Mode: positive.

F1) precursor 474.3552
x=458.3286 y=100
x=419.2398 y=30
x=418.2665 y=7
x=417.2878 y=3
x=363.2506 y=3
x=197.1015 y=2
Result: Best ion formula, uncertain: C29H48NO4+. This scan alone may not settle the call. Retention 1633 s.

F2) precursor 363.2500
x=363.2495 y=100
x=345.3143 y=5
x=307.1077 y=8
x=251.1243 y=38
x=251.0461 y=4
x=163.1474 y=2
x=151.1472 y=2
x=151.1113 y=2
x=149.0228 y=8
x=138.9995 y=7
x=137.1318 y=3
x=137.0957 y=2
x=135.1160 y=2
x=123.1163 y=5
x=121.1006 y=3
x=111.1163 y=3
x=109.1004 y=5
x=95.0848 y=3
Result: Best ion formula, uncertain: C20H36NaO4+. The call may need more than this one scan. Retention 1611 s.
Fragment ions: m/z 95.0848 C7H11+ | m/z 109.1004 C8H13+ | m/z 111.1163 C8H15+ | m/z 121.1006 C9H13+ | m/z 123.1163 C9H15+ | m/z 135.1160 C10H15+ | m/z 137.0957 C9H13O+ | m/z 137.1318 C10H17+ | m/z 138.9995 C4H4NaO4+ | m/z 151.1113 C10H15O+ | m/z 151.1472 C11H19+ | m/z 163.1474 C12H19+ | m/z 251.1243 C12H20NaO4+ | m/z 363.2495 C20H36NaO4+ (precursor)
Structure candidates for C20H36O4 [M+Na]+, most likely first: 12-acetyloxyoctadec-9-enoic acid, CCCCCCC(CC=CCCCCCCCC(=O)O)OC(C)=O, p=6% | 8-acetyloxyoctadec-9-enoic acid, CCCCCCCCC=CC(CCCCCCC(=O)O)OC(C)=O, p=4% | other, p=90%

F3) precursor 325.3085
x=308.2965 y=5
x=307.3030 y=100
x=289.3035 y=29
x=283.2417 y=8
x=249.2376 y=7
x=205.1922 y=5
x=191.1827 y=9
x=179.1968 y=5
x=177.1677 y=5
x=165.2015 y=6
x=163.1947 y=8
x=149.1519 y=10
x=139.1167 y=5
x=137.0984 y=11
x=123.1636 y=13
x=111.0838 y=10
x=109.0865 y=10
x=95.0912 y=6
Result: Composition C21H41O2+; not identified further. This scan alone may not settle the call. Much of the strong signal is not assigned to this ion. Retention 1603 s.

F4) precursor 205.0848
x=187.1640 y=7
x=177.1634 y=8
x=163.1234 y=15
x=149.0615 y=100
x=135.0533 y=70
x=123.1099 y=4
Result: Best ion formula, uncertain: C12H13O3+. This scan alone may not settle the call. Much of the strong signal is not assigned to this ion. Retention 1625 s.

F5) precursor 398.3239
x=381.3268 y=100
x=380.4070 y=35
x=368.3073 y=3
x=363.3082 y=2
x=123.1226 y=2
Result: Best ion formula, uncertain: C23H44NO4+. This scan alone may not settle the call. Retention 1644 s.

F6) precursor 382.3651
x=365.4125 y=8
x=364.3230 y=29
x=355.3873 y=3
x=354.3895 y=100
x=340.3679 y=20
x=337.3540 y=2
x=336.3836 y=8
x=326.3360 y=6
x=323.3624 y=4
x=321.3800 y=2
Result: Composition C24H48NO2+; not identified further. This scan alone may not settle the call. Retention 1620 s.

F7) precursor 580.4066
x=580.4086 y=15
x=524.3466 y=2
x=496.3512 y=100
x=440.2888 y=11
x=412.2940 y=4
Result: Best ion formula, uncertain: C35H54N3O4+. Retention 1635 s.
Fragment ions: m/z 440.2888 C26H38N3O3+ | m/z 496.3512 C30H46N3O3+ | m/z 580.4086 C35H54N3O4+ (precursor)

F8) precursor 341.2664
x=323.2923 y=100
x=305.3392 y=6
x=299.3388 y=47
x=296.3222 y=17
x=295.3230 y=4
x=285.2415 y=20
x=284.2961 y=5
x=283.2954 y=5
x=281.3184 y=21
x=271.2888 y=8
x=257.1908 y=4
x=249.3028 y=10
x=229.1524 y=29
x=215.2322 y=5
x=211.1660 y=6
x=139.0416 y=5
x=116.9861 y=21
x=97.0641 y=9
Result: Best ion formula, uncertain: C20H37O4+. Another ion of the same compound would help confirm this. Retention 1616 s.

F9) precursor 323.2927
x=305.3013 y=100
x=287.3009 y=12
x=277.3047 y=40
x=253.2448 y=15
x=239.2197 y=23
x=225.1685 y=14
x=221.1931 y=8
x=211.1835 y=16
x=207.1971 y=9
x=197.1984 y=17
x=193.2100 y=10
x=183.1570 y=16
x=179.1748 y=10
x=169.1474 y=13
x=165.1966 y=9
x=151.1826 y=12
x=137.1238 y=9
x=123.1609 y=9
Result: Composition C21H39O2+; not identified further. This scan alone may not settle the call. Much of the strong signal is not assigned to this ion. Retention 1629 s.

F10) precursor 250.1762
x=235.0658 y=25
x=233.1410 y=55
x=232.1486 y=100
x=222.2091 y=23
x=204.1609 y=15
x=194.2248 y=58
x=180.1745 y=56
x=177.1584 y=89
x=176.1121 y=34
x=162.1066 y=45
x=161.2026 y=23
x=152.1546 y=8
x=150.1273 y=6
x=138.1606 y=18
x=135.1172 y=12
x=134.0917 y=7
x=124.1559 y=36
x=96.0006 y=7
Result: Best ion formula, uncertain: C13H25NNaO2+. Another ion of the same compound would help confirm this. Retention 1632 s.

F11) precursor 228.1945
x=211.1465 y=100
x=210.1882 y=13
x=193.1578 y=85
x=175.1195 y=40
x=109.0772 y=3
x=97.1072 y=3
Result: Composition C13H26NO2+; not identified further. This scan alone may not settle the call. Much of the strong signal is not assigned to this ion. Retention 1624 s.

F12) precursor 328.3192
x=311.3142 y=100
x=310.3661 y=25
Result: Composition C20H42NO2+; not identified further. Much of the strong signal is not assigned to this ion. Retention 1587 s.

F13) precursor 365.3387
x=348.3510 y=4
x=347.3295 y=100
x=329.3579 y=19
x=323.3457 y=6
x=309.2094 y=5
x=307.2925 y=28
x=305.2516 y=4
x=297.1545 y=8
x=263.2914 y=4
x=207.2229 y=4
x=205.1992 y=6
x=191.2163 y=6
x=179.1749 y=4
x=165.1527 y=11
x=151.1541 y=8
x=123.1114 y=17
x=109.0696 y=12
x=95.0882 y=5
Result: Likely formula C24H44O2 ([M+H]+, ion C24H45O2+). Retention 1637 s.
Fragment ions: m/z 347.3295 C24H43O+

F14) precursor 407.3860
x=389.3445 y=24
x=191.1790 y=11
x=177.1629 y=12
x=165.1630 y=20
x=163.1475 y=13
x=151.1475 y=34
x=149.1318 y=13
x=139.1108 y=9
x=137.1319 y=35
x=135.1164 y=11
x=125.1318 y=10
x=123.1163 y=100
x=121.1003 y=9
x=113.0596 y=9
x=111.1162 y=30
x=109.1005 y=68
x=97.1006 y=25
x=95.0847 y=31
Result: A weak lead: FA 27:2, C27H50O2, [M+H]+. Retention 1644 s.
Fragment ions: m/z 95.0847 C7H11+ | m/z 97.1006 C7H13+ | m/z 109.1005 C8H13+ | m/z 111.1162 C8H15+ | m/z 113.0596 C6H9O2+ | m/z 121.1003 C9H13+ | m/z 123.1163 C9H15+ | m/z 125.1318 C9H17+ | m/z 135.1164 C10H15+ | m/z 137.1319 C10H17+ | m/z 139.1108 C9H15O+ | m/z 149.1318 C11H17+ | m/z 151.1475 C11H19+ | m/z 163.1475 C12H19+ | m/z 165.1630 C12H21+ | m/z 177.1629 C13H21+ | m/z 191.1790 C14H23+

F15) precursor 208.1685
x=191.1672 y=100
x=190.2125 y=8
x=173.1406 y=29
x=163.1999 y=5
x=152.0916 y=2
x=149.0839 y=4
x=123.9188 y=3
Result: Best ion formula, uncertain: C13H22NO+. Another ion of the same compound would help confirm this. Retention 1631 s.

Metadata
Organism or sample type: Homo sapiens
MS platform: LTQ Orbitrap Velos
Material: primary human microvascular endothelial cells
Time: 36 h
Extract: MPLEx chloroform phase (lipids)
Method: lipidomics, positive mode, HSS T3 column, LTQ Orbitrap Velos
Treatment: icMERS-CoV infection
Project: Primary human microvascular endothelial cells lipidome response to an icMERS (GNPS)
Keywords: omics, lipidomics, MERS-CoV
Accession: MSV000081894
